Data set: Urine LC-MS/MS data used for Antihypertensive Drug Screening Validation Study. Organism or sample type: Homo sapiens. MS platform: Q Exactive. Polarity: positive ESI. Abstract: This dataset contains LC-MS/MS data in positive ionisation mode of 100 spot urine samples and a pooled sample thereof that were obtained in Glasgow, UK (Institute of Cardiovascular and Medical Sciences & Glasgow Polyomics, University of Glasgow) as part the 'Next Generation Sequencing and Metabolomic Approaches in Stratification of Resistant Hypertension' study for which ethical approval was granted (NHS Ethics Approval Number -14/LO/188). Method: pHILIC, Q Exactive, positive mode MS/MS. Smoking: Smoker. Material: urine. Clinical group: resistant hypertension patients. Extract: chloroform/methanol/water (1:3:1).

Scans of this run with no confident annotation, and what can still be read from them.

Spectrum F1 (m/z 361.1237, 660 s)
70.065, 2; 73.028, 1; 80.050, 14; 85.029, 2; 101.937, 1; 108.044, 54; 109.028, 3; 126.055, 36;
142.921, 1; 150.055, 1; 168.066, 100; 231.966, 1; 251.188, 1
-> Small ions: 168.066 C8H10NO3+, 126.055 C6H8NO2+, 108.044 C6H6NO+, 80.050 C5H6N+.

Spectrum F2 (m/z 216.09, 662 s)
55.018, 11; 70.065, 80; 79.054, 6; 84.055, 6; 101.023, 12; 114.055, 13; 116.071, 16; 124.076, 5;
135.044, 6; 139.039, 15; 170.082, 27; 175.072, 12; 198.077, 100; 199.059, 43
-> Small ions: 84.055 C3H6N3+, 79.054 C6H7+, 70.065 C4H8N+, 55.018 C3H3O+.

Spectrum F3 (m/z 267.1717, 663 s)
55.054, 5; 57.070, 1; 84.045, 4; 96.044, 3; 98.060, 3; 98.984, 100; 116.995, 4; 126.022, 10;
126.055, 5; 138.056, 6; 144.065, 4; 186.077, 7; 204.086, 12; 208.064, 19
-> Small ions: 126.055 C6H8NO2+, 55.054 C4H7+.

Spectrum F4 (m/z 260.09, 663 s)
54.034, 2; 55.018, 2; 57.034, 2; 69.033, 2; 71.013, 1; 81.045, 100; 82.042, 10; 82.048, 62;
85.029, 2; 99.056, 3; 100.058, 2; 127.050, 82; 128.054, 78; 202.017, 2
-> Small ions: 127.050 C5H7N2O2+, 81.045 C4H5N2+.

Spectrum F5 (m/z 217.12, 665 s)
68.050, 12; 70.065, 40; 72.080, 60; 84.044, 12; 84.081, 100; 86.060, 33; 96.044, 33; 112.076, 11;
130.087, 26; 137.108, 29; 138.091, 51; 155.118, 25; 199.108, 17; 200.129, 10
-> Small ions: 155.118 C8H15N2O+, 137.108 C8H13N2+, 130.087 C6H12NO2+, 112.076 C6H10NO+, 96.044 C5H6NO+, 84.081 C5H10N+, 84.044 C4H6NO+, 72.080 C4H10N+, 70.065 C4H8N+, 68.050 C4H6N+.

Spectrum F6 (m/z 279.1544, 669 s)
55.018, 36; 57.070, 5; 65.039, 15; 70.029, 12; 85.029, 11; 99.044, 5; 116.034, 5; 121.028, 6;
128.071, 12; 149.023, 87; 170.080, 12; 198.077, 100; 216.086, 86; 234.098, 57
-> Small ions: 99.044 C5H7O2+, 85.029 C4H5O2+, 70.029 C3H4NO+, 65.039 C5H5+, 55.018 C3H3O+.

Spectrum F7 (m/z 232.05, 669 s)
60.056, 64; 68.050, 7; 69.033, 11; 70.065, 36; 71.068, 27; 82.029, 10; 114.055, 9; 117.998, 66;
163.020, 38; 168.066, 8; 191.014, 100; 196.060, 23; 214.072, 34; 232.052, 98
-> Small ions: 168.066 C8H10NO3+, 114.055 C5H8NO2+, 82.029 C4H4NO+, 70.065 C4H8N+, 69.033 C4H5O+, 68.050 C4H6N+.

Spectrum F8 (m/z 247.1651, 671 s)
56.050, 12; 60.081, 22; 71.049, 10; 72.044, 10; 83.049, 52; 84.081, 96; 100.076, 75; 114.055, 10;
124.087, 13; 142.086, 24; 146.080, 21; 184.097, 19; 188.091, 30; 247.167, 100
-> Small ions: 142.086 C7H12NO2+, 124.087 C6H10N3+, 114.055 C5H8NO2+, 100.076 C5H10NO+, 84.081 C5H10N+, 83.049 C5H7O+, 72.044 C3H6NO+, 71.049 C4H7O+, 60.081 C3H10N+, 56.050 C3H6N+.

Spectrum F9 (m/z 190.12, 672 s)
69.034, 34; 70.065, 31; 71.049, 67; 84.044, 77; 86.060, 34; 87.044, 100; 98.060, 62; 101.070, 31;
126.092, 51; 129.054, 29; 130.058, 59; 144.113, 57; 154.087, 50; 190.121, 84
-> Small ions: 144.113 C6H14N3O+, 126.092 C7H12NO+, 98.060 C5H8NO+, 87.044 C4H7O2+, 86.060 C4H8NO+, 84.044 C4H6NO+, 71.049 C4H7O+, 70.065 C4H8N+, 69.034 C4H5O+.

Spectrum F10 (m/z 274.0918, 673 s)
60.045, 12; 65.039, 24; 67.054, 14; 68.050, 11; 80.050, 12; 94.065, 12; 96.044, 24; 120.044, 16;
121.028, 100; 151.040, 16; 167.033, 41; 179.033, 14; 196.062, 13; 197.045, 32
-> Small ions: 121.028 C7H5O2+, 120.044 C7H6NO+, 96.044 C5H6NO+, 94.065 C6H8N+, 80.050 C5H6N+, 68.050 C4H6N+, 67.054 C5H7+, 65.039 C5H5+, 60.045 C2H6NO+.

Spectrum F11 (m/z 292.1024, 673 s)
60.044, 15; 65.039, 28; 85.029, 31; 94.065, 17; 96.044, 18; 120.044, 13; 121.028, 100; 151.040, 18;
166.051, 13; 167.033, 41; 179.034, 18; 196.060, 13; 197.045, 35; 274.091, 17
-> Small ions: 96.044 C5H6NO+, 94.065 C6H8N+, 85.029 C4H5O2+, 65.039 C5H5+, 60.044 C2H6NO+.

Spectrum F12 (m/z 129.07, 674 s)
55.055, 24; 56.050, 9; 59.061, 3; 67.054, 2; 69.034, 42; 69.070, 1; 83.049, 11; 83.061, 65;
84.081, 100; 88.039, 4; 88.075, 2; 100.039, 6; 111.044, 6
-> Unassigned.

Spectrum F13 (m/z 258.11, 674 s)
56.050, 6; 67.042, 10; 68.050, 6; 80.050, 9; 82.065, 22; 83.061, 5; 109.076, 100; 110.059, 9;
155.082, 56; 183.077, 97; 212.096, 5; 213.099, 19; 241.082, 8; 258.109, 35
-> Small ions: 155.082 C7H11N2O2+, 109.076 C6H9N2+, 83.061 C4H7N2+, 82.065 C5H8N+, 80.050 C5H6N+, 68.050 C4H6N+, 56.050 C3H6N+.

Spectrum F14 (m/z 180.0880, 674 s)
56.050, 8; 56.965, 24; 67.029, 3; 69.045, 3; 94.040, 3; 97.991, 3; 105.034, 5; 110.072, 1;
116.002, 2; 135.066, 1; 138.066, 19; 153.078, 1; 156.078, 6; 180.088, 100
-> Small ions: 138.066 C6H8N3O+, 94.040 C4H4N3+, 69.045 C3H5N2+, 67.029 C3H3N2+, 56.050 C3H6N+.

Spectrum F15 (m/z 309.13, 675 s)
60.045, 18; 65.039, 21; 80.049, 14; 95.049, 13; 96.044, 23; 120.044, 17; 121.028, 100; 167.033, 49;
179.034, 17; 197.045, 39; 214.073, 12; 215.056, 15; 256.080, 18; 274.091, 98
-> Small ions: 120.044 C7H6NO+, 96.044 C5H6NO+, 80.049 C5H6N+, 65.039 C5H5+, 60.045 C2H6NO+.

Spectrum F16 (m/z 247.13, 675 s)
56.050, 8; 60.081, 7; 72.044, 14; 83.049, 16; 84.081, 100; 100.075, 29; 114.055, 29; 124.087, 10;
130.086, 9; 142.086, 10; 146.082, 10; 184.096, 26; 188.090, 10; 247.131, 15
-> Small ions: 142.086 C7H12NO2+, 130.086 C6H12NO2+, 124.087 C6H10N3+, 114.055 C5H8NO2+, 100.075 C5H10NO+, 84.081 C5H10N+, 83.049 C5H7O+, 72.044 C3H6NO+, 60.081 C3H10N+, 56.050 C3H6N+.

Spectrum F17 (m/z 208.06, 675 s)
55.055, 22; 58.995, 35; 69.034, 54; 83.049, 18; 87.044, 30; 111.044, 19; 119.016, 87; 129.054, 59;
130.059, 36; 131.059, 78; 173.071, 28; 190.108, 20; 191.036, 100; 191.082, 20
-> Small ions: 129.054 C6H9O3+, 111.044 C6H7O2+, 87.044 C4H7O2+, 83.049 C5H7O+, 69.034 C4H5O+, 55.055 C4H7+.

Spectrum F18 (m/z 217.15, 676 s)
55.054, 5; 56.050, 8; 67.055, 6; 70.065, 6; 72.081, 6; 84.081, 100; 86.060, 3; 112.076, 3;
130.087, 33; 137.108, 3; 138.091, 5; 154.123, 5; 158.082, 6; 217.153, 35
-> Small ions: 84.081 C5H10N+, 70.065 C4H8N+, 56.050 C3H6N+.

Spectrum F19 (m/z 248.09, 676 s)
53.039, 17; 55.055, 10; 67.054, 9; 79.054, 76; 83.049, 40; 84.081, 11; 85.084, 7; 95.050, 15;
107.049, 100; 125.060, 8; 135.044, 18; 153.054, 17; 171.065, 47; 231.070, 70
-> Small ions: 153.054 C8H9O3+, 125.060 C7H9O2+, 107.049 C7H7O+, 95.050 C6H7O+, 84.081 C5H10N+, 83.049 C5H7O+, 79.054 C6H7+, 67.054 C5H7+, 55.055 C4H7+, 53.039 C4H5+.

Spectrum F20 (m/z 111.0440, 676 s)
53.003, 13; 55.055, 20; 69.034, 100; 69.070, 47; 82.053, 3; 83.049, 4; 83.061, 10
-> Small ions: 69.034 C4H5O+, 55.055 C4H7+.

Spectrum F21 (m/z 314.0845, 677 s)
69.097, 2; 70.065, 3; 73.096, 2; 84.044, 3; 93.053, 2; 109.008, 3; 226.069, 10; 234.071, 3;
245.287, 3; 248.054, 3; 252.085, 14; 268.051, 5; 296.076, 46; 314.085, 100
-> Small ions: 84.044 C4H6NO+, 70.065 C4H8N+.

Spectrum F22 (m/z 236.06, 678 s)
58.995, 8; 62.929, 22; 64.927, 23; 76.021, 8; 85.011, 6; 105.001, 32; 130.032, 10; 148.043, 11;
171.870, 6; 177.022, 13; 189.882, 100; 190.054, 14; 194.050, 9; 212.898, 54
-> No confident match or formula.

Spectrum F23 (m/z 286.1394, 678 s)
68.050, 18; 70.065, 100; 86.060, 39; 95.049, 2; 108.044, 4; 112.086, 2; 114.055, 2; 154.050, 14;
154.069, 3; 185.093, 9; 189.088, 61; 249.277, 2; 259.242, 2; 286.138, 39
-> Small ions: 154.050 C7H8NO3+, 86.060 C4H8NO+, 70.065 C4H8N+, 68.050 C4H6N+.

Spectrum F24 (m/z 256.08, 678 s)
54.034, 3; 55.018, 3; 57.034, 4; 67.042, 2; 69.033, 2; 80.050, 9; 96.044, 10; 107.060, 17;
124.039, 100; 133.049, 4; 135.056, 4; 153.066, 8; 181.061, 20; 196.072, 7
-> Small ions: 153.066 C7H9N2O2+, 124.039 C6H6NO2+, 107.060 C6H7N2+, 96.044 C5H6NO+, 80.050 C5H6N+.

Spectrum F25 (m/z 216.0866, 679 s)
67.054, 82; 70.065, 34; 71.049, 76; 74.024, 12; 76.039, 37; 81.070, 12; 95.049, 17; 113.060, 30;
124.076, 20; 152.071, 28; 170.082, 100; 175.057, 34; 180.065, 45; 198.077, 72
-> Small ions: 152.071 C8H10NO2+, 124.076 C7H10NO+, 113.060 C6H9O2+, 95.049 C6H7O+, 81.070 C6H9+, 76.039 C2H6NO2+, 74.024 C2H4NO2+, 71.049 C4H7O+, 70.065 C4H8N+, 67.054 C5H7+.

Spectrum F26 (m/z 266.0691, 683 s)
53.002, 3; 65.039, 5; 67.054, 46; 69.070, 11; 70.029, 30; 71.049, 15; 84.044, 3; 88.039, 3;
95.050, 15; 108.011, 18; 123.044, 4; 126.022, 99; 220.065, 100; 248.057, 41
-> Small ions: 95.050 C6H7O+, 71.049 C4H7O+, 70.029 C3H4NO+, 69.070 C5H9+, 67.054 C5H7+.

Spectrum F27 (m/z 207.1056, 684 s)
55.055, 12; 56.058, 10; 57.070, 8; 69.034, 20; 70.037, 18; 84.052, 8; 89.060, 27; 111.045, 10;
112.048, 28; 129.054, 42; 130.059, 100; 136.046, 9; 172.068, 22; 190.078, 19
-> Composition C8H16NO5+; not identified further. The selected precursor is its M+1 isotope peak.

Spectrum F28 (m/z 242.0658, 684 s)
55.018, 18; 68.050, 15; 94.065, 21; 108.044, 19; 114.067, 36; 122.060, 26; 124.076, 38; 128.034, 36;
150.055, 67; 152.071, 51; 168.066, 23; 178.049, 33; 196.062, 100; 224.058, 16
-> Small ions: 168.066 C8H10NO3+, 152.071 C8H10NO2+, 150.055 C8H8NO2+, 128.034 C5H6NO3+, 124.076 C7H10NO+, 122.060 C7H8NO+, 108.044 C6H6NO+, 94.065 C6H8N+, 68.050 C4H6N+, 55.018 C3H3O+.

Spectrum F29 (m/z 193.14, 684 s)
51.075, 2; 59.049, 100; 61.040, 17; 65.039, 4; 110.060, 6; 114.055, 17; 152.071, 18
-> Unknown.
